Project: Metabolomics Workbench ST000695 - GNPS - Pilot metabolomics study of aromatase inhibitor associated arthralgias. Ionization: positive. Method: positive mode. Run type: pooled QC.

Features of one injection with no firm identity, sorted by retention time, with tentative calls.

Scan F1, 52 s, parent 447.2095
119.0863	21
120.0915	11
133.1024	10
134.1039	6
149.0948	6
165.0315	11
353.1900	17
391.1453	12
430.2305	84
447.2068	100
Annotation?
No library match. No formula scored well. Fragments with one fitting formula: 133.1024 C10H13+, 119.0863 C9H11+.

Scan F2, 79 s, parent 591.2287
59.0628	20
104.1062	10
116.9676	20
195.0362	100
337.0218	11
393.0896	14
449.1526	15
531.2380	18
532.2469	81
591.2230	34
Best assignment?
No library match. No formula scored well.

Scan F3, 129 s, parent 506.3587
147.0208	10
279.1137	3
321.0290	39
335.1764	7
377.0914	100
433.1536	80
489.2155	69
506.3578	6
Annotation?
Ion formula probably C26H53NO6P+. Much of the strong signal is not assigned to this ion.

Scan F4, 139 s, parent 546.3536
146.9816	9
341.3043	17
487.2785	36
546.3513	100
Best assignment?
Likely the lipid LPC 18:0 (C26H54NO7P, [M+Na]+). Estimated probability 0.74.
Peak formulas, by exact mass: 146.9816: C2H5NaO4P+; 341.3043: C21H41O3+; 487.2785: C23H45NaO7P+ (C3H9N lost); 546.3513: precursor

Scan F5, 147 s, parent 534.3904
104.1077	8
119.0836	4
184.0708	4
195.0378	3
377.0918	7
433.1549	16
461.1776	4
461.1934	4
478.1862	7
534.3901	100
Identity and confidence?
Ion formula probably C28H57NO6P+.

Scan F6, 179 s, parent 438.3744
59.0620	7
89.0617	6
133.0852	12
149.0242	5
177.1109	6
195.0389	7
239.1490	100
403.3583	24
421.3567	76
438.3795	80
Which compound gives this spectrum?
Likely formula C23H48O6 ([M+NH4]+, ion C23H52NO6+). This scan alone may not settle the call. Estimated probability 0.75.
Ranked candidates for C23H48O6 [M+NH4]+: 2-[2-[2-[2-(2-tridecoxyethoxy)ethoxy]ethoxy]ethoxy]ethanol, CCCCCCCCCCCCCOCCOCCOCCOCCOCCO: 0.27; something else: 0.73
Peak formulas, by exact mass: 239.1490: C10H23O6+; 421.3567: C23H49O6+ (NH3 lost); 438.3795: precursor

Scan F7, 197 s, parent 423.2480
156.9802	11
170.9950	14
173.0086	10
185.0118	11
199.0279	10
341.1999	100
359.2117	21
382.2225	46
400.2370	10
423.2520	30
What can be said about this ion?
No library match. Tentative formulas, best first: C22H35N2O6+ 0.12.

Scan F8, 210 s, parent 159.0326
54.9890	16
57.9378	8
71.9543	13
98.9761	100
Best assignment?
Likely inorganic or metal-containing ion. Estimated probability 0.80.

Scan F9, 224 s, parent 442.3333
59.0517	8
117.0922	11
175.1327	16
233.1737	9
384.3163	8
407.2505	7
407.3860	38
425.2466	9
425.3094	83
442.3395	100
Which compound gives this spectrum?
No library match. No formula scored well. Neutral losses: NH3 to 425.3094. Fragments with one fitting formula: 117.0922 C6H13O2+.

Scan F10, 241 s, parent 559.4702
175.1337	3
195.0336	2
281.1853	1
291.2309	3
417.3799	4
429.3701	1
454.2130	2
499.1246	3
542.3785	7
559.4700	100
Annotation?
Ion formula probably C36H63O4+. This ion alone may not settle the call.

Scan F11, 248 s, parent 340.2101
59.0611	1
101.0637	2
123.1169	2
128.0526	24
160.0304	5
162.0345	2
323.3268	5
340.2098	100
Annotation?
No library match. No formula scored well. Fragments with one fitting formula: 123.1169 C9H15+, 59.0611 C2H7N2+.

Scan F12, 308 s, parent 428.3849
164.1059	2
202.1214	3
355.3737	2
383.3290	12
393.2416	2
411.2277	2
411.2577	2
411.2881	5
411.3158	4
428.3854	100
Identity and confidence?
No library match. No formula scored well. Neutral losses: C2H7N to 383.3290.

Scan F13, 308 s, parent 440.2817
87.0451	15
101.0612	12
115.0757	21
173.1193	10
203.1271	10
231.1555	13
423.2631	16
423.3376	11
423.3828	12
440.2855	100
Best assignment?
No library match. No formula scored well. Fragments with one fitting formula: 87.0451 C4H7O2+.

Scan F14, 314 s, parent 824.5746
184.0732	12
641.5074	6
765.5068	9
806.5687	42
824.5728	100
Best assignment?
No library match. No formula scored well. Neutral losses: H2O to 806.5687, C3H9N to 765.5068.

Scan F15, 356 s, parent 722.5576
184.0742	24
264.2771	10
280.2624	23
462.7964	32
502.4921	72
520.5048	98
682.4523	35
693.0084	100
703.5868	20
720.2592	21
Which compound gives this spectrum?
Ion formula probably C40H77NNaO8+.

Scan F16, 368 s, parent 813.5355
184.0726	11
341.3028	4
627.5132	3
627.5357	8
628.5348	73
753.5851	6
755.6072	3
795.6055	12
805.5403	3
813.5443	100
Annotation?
A weak lead: PS 37:5, C43H74NO10P, [M+NH4]+. Estimated probability 0.52.
Peak formulas, by exact mass: 184.0726: C9H12O4+•; 628.5348: C40H70NO4+; 813.5443: precursor

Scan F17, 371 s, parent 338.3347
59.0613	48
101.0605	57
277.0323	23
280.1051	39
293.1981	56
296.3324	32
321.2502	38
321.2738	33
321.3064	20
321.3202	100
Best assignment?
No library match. No formula scored well. Fragments with one fitting formula: 101.0605 C5H9O2+, 59.0613 C2H7N2+.

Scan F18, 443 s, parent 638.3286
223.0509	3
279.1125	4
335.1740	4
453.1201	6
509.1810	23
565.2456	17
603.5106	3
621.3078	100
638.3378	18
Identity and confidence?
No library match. Tentative formulas, best first: C36H48NO9+ 0.12. Neutral losses: NH3 to 621.3078.

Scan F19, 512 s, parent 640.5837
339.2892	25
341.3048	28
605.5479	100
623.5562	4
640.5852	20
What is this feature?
Ion formula probably C39H78NO5+. This ion alone may not settle the call.

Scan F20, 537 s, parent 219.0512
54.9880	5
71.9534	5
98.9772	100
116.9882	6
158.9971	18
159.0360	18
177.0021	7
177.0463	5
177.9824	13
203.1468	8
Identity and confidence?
Likely metal adduct ion. Estimated probability 0.60.

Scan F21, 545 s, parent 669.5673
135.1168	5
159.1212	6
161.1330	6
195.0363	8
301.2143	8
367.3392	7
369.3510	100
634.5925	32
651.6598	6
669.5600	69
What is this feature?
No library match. No formula scored well. Fragments with one fitting formula: 161.1330 C12H17+, 135.1168 C10H15+.

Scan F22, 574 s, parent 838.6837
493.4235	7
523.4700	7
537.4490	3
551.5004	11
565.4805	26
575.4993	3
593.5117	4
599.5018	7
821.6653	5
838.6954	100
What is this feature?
Ion formula probably C53H92NO6+. This scan alone may not settle the call.

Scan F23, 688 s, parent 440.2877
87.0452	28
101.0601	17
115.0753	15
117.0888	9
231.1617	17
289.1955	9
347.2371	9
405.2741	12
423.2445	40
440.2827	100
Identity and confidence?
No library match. No formula scored well. Fragments with one fitting formula: 87.0452 C4H7O2+.

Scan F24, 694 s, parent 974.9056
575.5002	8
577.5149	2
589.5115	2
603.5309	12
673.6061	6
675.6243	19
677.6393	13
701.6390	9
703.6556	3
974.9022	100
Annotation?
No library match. No formula scored well.

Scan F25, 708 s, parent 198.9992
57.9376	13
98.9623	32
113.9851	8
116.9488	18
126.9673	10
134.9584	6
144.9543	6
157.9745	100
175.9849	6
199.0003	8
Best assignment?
Likely inorganic or metal-containing ion. Estimated probability 0.80.

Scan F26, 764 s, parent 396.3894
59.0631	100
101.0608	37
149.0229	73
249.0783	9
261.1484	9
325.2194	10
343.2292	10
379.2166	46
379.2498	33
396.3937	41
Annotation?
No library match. No formula scored well. Fragments with one fitting formula: 101.0608 C5H9O2+.

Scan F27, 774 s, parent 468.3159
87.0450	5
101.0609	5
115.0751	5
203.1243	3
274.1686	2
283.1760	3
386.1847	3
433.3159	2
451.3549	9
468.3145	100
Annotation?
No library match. No formula scored well. Fragments with one fitting formula: 101.0609 C5H9O2+, 87.0450 C4H7O2+.

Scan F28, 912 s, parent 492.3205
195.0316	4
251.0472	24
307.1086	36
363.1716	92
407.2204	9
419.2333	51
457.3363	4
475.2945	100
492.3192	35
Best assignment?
Likely formula C28H43O4P ([M+NH4]+, ion C28H47NO4P+). Class: Organic phosphoric acids and derivatives. Estimated probability 0.94.
Ranked candidates for C28H43O4P [M+NH4]+: bis(2,4-ditert-butylphenyl) hydrogen phosphate, CC(C)(C)c1ccc(OP(=O)(O)Oc2ccc(C(C)(C)C)cc2C(C)(C)C)c(C(C)(C)C)c1: 0.43; something else: 0.57
Peak formulas, by exact mass: 251.0472: C12H12O4P+; 307.1086: C16H20O4P+; 363.1716: C20H28O4P+; 419.2333: C24H36O4P+ (C4H11N lost)

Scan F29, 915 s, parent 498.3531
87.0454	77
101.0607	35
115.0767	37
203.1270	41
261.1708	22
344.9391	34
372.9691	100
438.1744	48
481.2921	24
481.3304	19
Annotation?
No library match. No formula scored well. Neutral losses: NH3 to 481.3304. Fragments with one fitting formula: 115.0767 C6H11O2+, 101.0607 C5H9O2+, 87.0454 C4H7O2+.

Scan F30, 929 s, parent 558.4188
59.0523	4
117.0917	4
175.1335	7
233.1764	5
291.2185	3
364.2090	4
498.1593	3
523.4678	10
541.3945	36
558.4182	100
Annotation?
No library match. No formula scored well. Neutral losses: NH3 to 541.3945.

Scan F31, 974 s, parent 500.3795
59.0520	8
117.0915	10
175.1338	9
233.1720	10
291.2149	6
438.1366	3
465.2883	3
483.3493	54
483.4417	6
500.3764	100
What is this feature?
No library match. Tentative formulas, best first: C30H50N3O3+ 0.42.

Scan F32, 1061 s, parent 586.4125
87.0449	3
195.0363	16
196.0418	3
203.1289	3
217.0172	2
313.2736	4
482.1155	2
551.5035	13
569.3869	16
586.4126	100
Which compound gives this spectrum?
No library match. No formula scored well. Fragments with one fitting formula: 87.0449 C4H7O2+.
